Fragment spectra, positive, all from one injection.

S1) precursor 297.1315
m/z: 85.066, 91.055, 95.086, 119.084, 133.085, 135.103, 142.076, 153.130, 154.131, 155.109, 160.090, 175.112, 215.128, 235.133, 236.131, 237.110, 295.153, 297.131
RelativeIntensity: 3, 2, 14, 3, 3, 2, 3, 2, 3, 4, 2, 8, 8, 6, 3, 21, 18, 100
annotation: C5H9O+, C7H7+, C7H11+, -, -, C6H15O3+, -, -, -, -, -, C12H15O+, C11H19O4+ (C2H3NaO2 lost), -, -, C11H18NaO4+ (C2H4O2 lost), -, C13H22NaO6+ precursor
Assignment: Ion C13H22NaO6+, likely [M+Na]+ of C13H22O6; structure open. This scan alone may not settle the call. Confidence 0.91. Retention 3.0 min.
Candidates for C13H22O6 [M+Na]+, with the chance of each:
- 2,2-bis(acetyloxymethyl)pentyl acetate, CCCC(COC(C)=O)(COC(C)=O)COC(C)=O (0.17)
- (3,5-diacetyloxy-2,4-dimethylpentyl) acetate, CC(=O)OCC(C)C(OC(C)=O)C(C)COC(C)=O (0.08)
- something else (0.75)

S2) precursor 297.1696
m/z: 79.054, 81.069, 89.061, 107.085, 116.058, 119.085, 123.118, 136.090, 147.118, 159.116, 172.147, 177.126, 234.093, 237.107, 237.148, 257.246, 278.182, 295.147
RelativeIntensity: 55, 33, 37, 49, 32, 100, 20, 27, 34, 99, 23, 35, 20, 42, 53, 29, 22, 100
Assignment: Best ion formula, uncertain: C16H25O5+. Retention 3.1 min.

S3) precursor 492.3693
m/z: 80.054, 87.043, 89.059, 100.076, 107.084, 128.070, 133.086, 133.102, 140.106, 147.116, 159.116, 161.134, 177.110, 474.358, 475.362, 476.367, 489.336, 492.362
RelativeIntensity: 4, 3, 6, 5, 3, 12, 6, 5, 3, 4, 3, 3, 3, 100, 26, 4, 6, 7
annotation: -, -, -, C5H10NO+, -, C6H10NO2+, -, C10H13+, -, -, -, -, -, C29H48NO4+ (H2O lost), -, -, -, -
Assignment: Ion C29H50NO5+, likely [M+H]+ of C29H49NO5; structure open. Confidence 0.86. Retention 3.0 min.

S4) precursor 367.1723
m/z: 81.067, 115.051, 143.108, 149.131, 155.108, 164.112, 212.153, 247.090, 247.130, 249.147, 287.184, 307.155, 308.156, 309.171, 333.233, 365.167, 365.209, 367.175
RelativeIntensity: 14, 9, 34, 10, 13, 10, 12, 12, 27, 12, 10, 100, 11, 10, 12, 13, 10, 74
annotation: -, -, -, -, -, -, -, -, C13H20NaO3+, C13H22NaO3+, -, C17H23O5+ (H5NaO2 lost), -, -, -, -, -, C17H28NaO7+ precursor
Assignment: Best ion formula, uncertain: C17H28NaO7+. This scan alone may not settle the call. Confidence 0.81. Retention 3.1 min.

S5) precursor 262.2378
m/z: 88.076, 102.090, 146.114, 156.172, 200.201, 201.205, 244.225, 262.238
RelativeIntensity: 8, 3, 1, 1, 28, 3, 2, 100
annotation: C4H10NO+, -, -, -, C12H26NO+ (C2H6O2 lost), -, -, C14H32NO3+ precursor
Assignment: Tentatively 2-[2-(2-hydroxyethoxy)ethyl-octylamino]ethanol, CCCCCCCCN(CCO)CCOCCO (C14H31NO3, [M+H]+). Confidence 0.59. Retention 2.8 min.
Candidates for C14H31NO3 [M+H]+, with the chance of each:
- 2-[2-(2-hydroxyethoxy)ethyl-octylamino]ethanol, CCCCCCCCN(CCO)CCOCCO (0.59)
- something else (0.41)

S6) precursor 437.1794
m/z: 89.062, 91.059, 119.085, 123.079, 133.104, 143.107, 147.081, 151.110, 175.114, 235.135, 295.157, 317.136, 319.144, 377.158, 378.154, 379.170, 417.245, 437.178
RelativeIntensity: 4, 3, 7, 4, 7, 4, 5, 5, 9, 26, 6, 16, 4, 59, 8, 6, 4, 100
annotation: -, -, C9H11+, -, -, C8H15O2+, C10H11O+, C8H16NaO+, -, -, -, C16H22NaO5+, -, C18H26NaO7+ (C2H4O2 lost), -, -, -, C20H30NaO9+ precursor
Assignment: Best ion formula, uncertain: C20H30NaO9+. This scan alone may not settle the call. Confidence 0.80. Retention 3.0 min.

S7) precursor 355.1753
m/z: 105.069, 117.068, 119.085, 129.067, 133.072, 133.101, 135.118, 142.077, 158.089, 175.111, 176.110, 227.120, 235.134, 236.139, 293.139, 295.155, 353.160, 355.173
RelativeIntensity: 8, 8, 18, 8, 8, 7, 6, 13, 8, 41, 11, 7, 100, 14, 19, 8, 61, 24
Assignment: Ion C18H27O7+, likely [M+H]+ of C18H26O7; structure open. Retention 3.0 min.

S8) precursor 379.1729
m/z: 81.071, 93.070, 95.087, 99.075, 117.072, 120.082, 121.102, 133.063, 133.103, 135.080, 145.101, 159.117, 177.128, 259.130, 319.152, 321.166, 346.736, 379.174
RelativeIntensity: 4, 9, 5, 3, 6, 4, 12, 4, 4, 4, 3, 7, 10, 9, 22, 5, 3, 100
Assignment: Neutral losses: C2H4O2 to 319.152. Small ions: 159.117 C12H15+, 145.101 C11H13+, 93.070 C7H9+. Retention 3.1 min.

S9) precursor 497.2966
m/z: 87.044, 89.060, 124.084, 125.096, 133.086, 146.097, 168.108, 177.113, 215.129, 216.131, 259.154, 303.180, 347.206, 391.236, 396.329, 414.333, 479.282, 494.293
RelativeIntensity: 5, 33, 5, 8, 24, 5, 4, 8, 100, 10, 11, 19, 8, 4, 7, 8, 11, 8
annotation: C4H7O2+, C4H9O2+, -, C8H13O+, C6H13O3+, -, -, C8H17O4+, C11H19O4+, -, C13H23O5+, C15H27O6+, C17H31O7+, -, -, -, -, -
Assignment: Best ion formula, uncertain: C23H45O11+. Confidence 0.67. Retention 2.8 min.
Candidates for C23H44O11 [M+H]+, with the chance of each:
- O=C(O)CCCCCCCC(=O)OCCOCCOCCOCCOCCOCCOCCO (in silico) (0.13)
- something else (0.87)

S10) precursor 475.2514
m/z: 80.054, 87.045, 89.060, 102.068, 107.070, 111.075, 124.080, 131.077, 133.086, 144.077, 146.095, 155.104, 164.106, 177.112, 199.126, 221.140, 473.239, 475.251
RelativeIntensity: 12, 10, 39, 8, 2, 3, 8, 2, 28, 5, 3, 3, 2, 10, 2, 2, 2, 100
annotation: -, C4H7O2+, C4H9O2+, -, C4H11O3+, -, -, -, C6H13O3+, -, -, C7H16NaO2+, -, C8H17O4+, -, -, -, C21H40NaO10+ precursor
Assignment: Ion C21H40NaO10+, likely [M+Na]+ of C21H40O10; structure open. This ion alone may not settle the call. Confidence 0.79. Retention 2.8 min.

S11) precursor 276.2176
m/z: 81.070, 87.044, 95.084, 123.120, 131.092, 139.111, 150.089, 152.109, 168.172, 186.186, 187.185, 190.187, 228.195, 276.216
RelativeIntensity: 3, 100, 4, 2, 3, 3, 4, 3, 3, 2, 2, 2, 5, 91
annotation: -, C4H7O2+, -, -, -, -, -, -, -, -, -, -, C13H26NO2+ (CH4O2 lost), C14H30NO4+ precursor
Assignment: Best ion formula, uncertain: C14H30NO4+. This scan alone may not settle the call. Confidence 0.82. Retention 3.1 min.

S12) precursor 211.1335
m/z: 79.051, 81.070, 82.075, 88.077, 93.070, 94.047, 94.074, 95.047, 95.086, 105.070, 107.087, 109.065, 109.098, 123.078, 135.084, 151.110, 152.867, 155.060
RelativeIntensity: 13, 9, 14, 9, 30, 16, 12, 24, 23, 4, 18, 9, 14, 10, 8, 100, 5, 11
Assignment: Composition C12H19O3+; not identified further. This scan alone may not settle the call. Retention 3.0 min.

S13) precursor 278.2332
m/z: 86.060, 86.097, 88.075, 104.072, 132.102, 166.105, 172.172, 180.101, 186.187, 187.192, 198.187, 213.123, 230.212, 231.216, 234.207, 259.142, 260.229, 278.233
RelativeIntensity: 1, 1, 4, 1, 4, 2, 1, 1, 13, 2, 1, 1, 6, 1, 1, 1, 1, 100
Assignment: Best ion formula, uncertain: C14H32NO4+. This scan alone may not settle the call. Retention 2.9 min.

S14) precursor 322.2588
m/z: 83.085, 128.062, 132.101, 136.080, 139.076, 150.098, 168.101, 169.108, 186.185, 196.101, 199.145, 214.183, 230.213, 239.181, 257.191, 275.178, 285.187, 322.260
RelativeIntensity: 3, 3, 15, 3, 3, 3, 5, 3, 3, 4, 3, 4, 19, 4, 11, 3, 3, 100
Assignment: No annotation. Retention 2.9 min.

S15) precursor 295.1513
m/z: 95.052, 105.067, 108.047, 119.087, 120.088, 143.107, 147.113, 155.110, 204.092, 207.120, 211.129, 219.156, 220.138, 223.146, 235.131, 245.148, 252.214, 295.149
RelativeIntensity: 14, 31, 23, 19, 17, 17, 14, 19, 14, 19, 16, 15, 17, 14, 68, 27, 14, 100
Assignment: Neutral losses: C2H4O2 to 235.131. Small ions: 147.113 C6H15N2O2+, 143.107 C8H15O2+. Retention 3.1 min.

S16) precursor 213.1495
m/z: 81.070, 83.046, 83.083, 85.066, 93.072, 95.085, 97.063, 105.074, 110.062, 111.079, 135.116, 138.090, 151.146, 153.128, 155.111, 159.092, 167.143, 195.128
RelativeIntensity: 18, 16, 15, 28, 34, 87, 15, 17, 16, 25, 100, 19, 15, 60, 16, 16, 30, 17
annotation: C6H9+, -, -, -, -, C7H11+, -, -, -, -, C10H15+ (C2H6O3 lost), -, -, C10H17O+ (C2H4O2 lost), -, -, C11H19O+ (CH2O2 lost), -
Assignment: Best ion formula, uncertain: C12H21O3+. This scan alone may not settle the call. Confidence 0.87. Retention 3.1 min.

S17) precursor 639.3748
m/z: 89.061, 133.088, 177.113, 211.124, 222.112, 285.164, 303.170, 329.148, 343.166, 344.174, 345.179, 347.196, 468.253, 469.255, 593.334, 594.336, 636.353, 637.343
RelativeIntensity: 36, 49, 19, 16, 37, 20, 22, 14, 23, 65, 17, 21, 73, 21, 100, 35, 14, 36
annotation: -, -, -, -, C12H16NO3+, C22H21+, C17H23N2O3+, C15H23NO7+•, C19H23N2O4+, C19H24N2O4+•, -, C19H27N2O4+, -, -, C33H45N4O6+ (C2H6O lost), -, -, -
Assignment: Ion C35H51N4O7+, likely [M+H]+ of C35H50N4O7; structure open. This scan alone may not settle the call. Confidence 0.83. Retention 3.1 min.

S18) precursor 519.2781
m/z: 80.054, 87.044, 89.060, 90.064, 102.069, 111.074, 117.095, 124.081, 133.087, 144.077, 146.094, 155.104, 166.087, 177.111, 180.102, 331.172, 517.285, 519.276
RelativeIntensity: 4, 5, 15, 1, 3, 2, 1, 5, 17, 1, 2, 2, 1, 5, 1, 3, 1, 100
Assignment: Small ions: 144.077 C5H10N3O2+, 133.087 C6H13O3+, 89.060 C4H9O2+, 87.044 C4H7O2+. Possible markers: 133.087 (polyethylene glycol unit), 89.060 (polyethylene glycol unit). Retention 2.8 min.

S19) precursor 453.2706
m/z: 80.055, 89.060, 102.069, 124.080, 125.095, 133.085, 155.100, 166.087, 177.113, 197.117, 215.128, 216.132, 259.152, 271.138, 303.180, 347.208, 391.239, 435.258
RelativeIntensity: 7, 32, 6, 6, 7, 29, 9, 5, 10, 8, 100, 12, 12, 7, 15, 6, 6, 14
annotation: -, C4H9O2+, -, -, C8H13O+, C6H13O3+, -, -, C8H17O4+, C11H17O3+, C11H19O4+, -, -, -, C15H27O6+, -, -, -
Assignment: Ion C21H41O10+, likely [M+H]+ of C21H40O10; structure open. Confidence 0.83. Retention 2.8 min.
Candidates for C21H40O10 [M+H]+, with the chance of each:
- O=C(O)CCCCCCCC(=O)OCCOCCOCCOCCOCCOCCO (in silico) (0.20)
- something else (0.80)

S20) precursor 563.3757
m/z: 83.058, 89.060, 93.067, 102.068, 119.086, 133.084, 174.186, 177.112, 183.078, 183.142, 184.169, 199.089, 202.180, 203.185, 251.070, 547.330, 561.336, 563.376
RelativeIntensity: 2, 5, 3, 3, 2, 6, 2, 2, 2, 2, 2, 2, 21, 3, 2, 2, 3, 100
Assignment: Composition C27H56NaO10+; not identified further. This ion alone may not settle the call. Retention 3.2 min.

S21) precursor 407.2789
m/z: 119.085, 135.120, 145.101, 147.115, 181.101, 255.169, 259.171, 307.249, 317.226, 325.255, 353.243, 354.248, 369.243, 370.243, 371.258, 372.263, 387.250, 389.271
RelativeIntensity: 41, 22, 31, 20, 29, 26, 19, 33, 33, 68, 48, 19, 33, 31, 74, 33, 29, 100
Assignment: Composition C24H39O5+; not identified further. Retention 3.1 min.

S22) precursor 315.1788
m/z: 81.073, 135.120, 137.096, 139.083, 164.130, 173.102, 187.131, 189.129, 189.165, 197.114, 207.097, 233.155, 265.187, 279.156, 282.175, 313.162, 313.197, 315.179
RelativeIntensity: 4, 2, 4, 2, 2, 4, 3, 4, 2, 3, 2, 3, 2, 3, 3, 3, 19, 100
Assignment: Small ions: 137.096 C9H13O+. Retention 2.9 min.

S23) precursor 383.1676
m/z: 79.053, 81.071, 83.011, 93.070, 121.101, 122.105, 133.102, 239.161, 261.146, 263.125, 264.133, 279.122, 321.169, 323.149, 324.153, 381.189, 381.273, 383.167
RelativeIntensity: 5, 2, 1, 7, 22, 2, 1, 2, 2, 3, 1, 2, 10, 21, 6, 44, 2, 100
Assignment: Ion C17H28NaO8+, likely [M+Na]+ of C17H28O8; structure open. Retention 3.2 min.

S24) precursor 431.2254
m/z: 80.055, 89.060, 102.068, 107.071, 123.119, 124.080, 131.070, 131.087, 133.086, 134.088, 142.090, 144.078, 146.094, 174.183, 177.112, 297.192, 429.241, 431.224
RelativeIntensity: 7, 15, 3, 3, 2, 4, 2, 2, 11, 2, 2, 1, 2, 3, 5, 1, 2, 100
annotation: -, C4H9O2+, -, C4H11O3+, -, -, C6H11O3+, -, C6H13O3+, -, -, -, -, -, C8H17O4+, -, -, C19H36NaO9+ precursor
Assignment: Ion C19H36NaO9+, likely [M+Na]+ of C19H36O9; structure open. This ion alone may not settle the call. Confidence 0.87. Retention 2.8 min.

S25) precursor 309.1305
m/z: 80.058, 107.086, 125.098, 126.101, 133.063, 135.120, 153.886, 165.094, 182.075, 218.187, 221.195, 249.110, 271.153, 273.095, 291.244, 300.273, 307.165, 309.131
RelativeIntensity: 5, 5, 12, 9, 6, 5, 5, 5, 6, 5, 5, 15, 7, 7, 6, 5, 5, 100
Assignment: Best ion formula, uncertain: C14H22NaO6+. This scan alone may not settle the call. Retention 3.2 min.

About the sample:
Source: Homo sapiens
Acquired on: maXis
This injection: method: maXis QTOF LC-MS
Dataset: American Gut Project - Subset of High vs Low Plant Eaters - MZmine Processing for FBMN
